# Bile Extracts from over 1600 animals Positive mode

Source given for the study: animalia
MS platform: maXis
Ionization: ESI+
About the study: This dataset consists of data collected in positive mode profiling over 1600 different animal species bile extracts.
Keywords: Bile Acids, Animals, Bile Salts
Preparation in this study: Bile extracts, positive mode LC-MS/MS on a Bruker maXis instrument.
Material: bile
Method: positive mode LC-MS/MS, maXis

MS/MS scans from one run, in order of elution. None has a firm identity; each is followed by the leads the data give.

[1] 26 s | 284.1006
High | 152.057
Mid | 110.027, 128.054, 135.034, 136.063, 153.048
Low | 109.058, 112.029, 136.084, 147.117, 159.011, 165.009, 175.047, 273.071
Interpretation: Ion formula probably C10H14N5O5+. This scan alone may not settle the call. Estimated probability 0.69.
Peaks: 175.047: C4H7N4O4+ loss of C6H7NO; 152.057: C5H6N5O+ loss of C5H8O4

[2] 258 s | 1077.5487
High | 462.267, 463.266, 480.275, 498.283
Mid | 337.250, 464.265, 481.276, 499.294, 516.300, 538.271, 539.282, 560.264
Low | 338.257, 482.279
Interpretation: Ion formula probably C52H89N2O17S2+. Another ion of the same compound would help confirm this. Estimated probability 0.65.

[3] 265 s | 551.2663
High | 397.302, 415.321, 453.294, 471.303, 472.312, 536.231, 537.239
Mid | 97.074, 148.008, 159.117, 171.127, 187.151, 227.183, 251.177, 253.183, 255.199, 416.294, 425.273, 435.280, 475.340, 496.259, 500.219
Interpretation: Composition C27H44NaO8S+; not identified further. Another ion of the same compound would help confirm this.
